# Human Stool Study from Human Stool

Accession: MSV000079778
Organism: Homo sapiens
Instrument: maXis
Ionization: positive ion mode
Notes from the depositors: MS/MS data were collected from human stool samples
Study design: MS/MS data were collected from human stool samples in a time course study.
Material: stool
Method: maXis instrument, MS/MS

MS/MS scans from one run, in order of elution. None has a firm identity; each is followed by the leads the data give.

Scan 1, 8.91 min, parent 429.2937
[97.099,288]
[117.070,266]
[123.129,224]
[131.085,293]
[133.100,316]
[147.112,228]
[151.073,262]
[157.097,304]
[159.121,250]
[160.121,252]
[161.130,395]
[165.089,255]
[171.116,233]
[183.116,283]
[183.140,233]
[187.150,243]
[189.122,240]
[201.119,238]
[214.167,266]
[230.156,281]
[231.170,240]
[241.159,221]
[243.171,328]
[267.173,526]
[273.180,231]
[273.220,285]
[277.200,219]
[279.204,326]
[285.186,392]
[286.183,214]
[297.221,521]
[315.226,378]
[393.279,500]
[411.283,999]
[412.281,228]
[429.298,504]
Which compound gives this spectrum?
Neutral losses: H2O to 411.283. Tentative formulas, best first: C22H41N2O6+, score 0.47. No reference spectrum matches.

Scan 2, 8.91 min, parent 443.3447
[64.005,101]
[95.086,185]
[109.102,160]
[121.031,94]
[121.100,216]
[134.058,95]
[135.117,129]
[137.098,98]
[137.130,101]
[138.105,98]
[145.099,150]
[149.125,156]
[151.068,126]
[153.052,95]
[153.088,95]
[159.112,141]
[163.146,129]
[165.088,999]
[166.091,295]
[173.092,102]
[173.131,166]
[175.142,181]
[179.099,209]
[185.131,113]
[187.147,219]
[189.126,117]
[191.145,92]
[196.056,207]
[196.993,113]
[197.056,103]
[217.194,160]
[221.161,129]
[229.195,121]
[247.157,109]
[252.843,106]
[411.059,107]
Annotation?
Low-mass fragments fit 137.098 C9H13O+, 95.086 C7H11+. No confident formula. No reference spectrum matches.

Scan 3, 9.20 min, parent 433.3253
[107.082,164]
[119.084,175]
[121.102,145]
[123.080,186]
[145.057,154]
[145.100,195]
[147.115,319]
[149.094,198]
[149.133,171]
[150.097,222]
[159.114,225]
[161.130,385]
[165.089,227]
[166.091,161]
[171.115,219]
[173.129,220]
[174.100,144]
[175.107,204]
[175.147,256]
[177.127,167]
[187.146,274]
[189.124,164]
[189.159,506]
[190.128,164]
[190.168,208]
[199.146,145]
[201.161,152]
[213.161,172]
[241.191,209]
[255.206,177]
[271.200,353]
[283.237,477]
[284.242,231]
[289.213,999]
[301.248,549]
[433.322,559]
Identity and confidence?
Low-mass fragments fit 121.102 C9H13+. Tentative formulas, best first: C22H45N2O6+, score 0.22. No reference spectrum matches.

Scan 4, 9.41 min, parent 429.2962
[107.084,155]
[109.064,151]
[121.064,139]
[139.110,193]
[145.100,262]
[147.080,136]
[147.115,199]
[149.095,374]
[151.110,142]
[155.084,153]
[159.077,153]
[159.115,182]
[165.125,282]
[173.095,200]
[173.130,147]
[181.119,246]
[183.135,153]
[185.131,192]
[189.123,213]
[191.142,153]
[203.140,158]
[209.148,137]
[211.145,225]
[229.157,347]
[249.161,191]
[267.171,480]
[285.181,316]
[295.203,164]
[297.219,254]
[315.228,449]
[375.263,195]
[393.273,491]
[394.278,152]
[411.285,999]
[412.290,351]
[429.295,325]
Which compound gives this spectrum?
Neutral losses: H2O to 411.285, 2 H2O to 393.273, 3 H2O to 375.263. Tentative formulas, best first: C22H41N2O6+, score 0.77. Top candidate: [M+H]+ of C22H40N2O6. If C22H41N2O6+: fragment formulas: 411.285 C22H39N2O5+, 393.273 C22H37N2O4+, 375.263 C22H35N2O3+, 315.228 C16H31N2O4+, 285.181 C14H25N2O4+, 211.145 C11H19N2O2+, 209.148 C8H21N2O4+, 203.140 C9H19N2O3+, 191.142 C13H19O+, 189.123 C8H17N2O3+, 181.119 C6H17N2O4+, 173.130 C8H17N2O2+, 173.095 C12H13O+, 165.125 C6H17N2O3+, 159.115 C12H15+, 159.077 C6H11N2O3+, 155.084 C12H11+, 151.110 C10H15O+, 149.095 C10H13O+, 147.115 C11H15+, 147.080 C10H11O+, 145.100 C11H13+, 121.064 C8H9O+, 109.064 C7H9O+, 107.084 C8H11+. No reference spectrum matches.

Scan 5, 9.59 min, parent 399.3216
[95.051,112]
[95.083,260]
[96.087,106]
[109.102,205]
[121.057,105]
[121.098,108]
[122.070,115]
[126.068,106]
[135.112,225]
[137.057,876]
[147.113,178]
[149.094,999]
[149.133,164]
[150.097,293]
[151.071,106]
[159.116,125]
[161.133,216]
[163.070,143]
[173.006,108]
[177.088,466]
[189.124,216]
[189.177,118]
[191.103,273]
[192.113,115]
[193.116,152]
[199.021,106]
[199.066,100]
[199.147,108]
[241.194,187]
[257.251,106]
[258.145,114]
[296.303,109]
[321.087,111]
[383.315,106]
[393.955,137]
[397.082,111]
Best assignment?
Tentative formulas, best first: C22H43N2O4+, score 0.51. Top candidate: [M+H]+ of C22H42N2O4. If C22H43N2O4+: fragment formulas: 241.194 C13H25N2O2+, 199.147 C15H19+, 191.103 C7H15N2O4+, 189.124 C8H17N2O3+, 177.088 C6H13N2O4+, 163.070 C5H11N2O4+, 161.133 C12H17+, 159.116 C12H15+, 151.071 C4H11N2O4+, 149.133 C11H17+, 149.094 C10H13O+, 147.113 C6H15N2O2+, 137.057 C3H9N2O4+, 135.112 C5H15N2O2+, 121.098 C4H13N2O2+, 109.102 C8H13+. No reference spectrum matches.

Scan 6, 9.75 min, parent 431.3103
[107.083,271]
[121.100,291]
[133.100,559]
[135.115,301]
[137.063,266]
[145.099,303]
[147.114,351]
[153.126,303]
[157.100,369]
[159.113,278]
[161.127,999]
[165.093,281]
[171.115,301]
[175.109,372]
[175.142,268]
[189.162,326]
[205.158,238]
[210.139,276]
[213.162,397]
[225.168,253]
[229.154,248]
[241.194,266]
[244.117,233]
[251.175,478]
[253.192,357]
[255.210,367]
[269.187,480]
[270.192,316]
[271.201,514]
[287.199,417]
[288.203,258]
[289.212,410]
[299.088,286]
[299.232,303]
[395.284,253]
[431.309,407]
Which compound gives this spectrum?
Best ion formula, uncertain: C27H43O4+. This scan alone may not settle the call. Much of the strong signal is not assigned to this ion.

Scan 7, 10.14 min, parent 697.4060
[113.056,13] [C4H10NaO2+]
[128.065,12]
[145.102,11] [C11H13+]
[147.115,12]
[147.132,12]
[170.091,13]
[188.102,11]
[244.099,12]
[245.087,13] [C7H17O9+]
[253.134,12]
[269.132,11]
[279.259,13]
[303.280,11]
[311.062,11]
[319.217,28]
[325.164,13]
[327.227,19] [C20H32NaO2+]
[331.225,12]
[347.245,12] [C18H35O6+]
[357.227,14]
[361.201,15]
[361.265,15]
[362.286,17]
[365.036,11]
[375.207,15]
[376.256,17]
[391.242,41] [C21H36NaO5+]
[396.228,13]
[401.231,17] [C22H34NaO5+]
[433.208,12]
[446.747,14]
[571.470,15]
[639.404,45]
[692.337,15]
[695.405,12]
[697.407,999] [C35H62NaO12+ (precursor)]
What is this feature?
C35H62NaO12+; most likely C35H62O12 as [M+Na]+. No structure assigned. This ion alone may not settle the call. Confidence 0.74.

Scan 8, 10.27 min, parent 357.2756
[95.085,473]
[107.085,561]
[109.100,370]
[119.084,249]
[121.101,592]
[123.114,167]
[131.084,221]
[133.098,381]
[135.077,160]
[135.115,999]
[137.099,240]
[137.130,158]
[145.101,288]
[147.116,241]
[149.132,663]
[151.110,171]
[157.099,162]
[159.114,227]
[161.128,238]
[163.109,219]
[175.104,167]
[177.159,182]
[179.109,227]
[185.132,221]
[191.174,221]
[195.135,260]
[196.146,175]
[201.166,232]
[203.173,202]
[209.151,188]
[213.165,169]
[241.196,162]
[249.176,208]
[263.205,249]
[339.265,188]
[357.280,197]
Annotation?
Best ion formula, uncertain: C24H37O2+.

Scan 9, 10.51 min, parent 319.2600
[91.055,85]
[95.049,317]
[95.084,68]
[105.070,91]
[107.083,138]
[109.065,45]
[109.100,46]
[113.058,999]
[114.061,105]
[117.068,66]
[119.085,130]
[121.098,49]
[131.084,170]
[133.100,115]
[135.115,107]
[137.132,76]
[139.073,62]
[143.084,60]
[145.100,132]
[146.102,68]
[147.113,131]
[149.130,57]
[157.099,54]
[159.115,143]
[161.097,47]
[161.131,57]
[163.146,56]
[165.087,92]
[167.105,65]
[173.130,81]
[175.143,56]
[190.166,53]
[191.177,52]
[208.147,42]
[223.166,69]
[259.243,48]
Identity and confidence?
Tentative formulas, best first: C21H35O2+, score 0.14. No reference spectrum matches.

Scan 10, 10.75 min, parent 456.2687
[97.103,95]
[132.038,125]
[136.041,86] [C7H6NO2+]
[137.096,92]
[143.114,85]
[147.112,98]
[149.095,123]
[155.025,81]
[155.108,89] [C9H15O2+]
[157.079,84]
[160.037,277] [C7H7NNaO2+]
[162.065,95]
[165.087,299] [C8H14NaO2+]
[165.126,140]
[174.996,80]
[178.044,160]
[189.164,117] [C14H21+]
[203.177,102]
[239.174,126]
[243.119,81]
[243.209,88]
[321.235,147]
[337.217,111]
[343.216,159]
[348.165,145]
[355.210,93]
[356.217,80] [C20H31NNaO3+]
[373.226,103]
[395.169,88]
[424.313,99]
[437.399,113]
[438.257,602] [C25H37NNaO4+ loss of H2O]
[438.316,130]
[439.258,254]
[440.268,98]
[456.268,999] [C25H39NNaO5+ (precursor)]
What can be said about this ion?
C25H39NNaO5+; most likely C25H39NO5 as [M+Na]+. No structure assigned. This ion alone may not settle the call. Confidence 0.79.

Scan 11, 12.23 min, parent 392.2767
[108.043,225] [C6H6NO+]
[109.102,107] [C8H13+]
[123.117,114] [C9H15+]
[133.106,94]
[136.038,999] [C7H6NO2+]
[137.037,188]
[138.051,115]
[145.099,174]
[149.135,90]
[154.052,244] [C7H8NO3+]
[164.033,87] [C8H6NO3+]
[173.080,90] [C8H13O4+]
[173.127,93]
[174.990,157]
[184.076,95] [C12H10NO+]
[185.013,97]
[186.125,105]
[206.072,88]
[212.136,97]
[215.030,90]
[215.987,88]
[220.105,101]
[234.116,116]
[239.229,152]
[251.071,98]
[272.870,101]
[287.839,101]
[289.250,111] [C20H33O+]
[304.205,91] [C22H26N+ loss of CH12O4]
[307.170,94]
[332.200,90]
[334.977,93]
[348.291,108] [C22H38NO2+ loss of CO2]
[353.179,94]
[374.271,230] [C23H36NO3+ loss of H2O]
[392.276,704] [C23H38NO4+ (precursor)]
Best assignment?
Best ion formula, uncertain: C23H38NO4+. This scan alone may not settle the call. Confidence 0.75.

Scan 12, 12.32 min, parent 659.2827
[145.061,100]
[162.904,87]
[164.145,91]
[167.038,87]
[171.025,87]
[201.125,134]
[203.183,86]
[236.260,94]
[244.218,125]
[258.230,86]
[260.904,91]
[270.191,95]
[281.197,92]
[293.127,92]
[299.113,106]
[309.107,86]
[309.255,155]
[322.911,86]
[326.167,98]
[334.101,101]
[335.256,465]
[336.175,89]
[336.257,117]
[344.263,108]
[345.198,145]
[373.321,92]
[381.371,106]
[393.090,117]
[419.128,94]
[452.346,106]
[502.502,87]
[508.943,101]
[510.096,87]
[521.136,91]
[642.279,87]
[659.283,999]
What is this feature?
Low-mass fragments fit 164.145 C11H18N+. No confident formula. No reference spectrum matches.

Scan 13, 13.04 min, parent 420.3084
[89.124,66]
[91.119,71]
[108.043,79] [C6H6NO+]
[110.059,98] [C6H8NO+]
[111.068,62]
[111.112,66]
[123.115,59] [C9H15+]
[135.118,60] [C10H15+]
[136.039,999] [C7H6NO2+]
[137.021,71] [C7H5O3+]
[137.042,127]
[137.130,98]
[138.056,62] [C7H8NO2+]
[140.070,59] [C7H10NO2+]
[147.112,80]
[149.020,62]
[154.050,199] [C7H8NO3+]
[161.140,104]
[163.146,118]
[174.986,70]
[179.182,75] [C13H23+]
[183.074,91]
[183.214,60]
[184.073,139]
[193.022,81]
[221.130,61]
[234.113,100] [C13H16NO3+]
[249.129,61]
[267.268,89] [C18H35O+]
[295.146,110]
[376.308,83]
[402.297,264] [C25H40NO3+ loss of H2O]
[402.386,77]
[402.909,60]
[403.296,88]
[420.308,480] [C25H42NO4+ (precursor)]
What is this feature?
Best ion formula, uncertain: C25H42NO4+. Likely class: Benzene and substituted derivatives. Confidence 0.54.
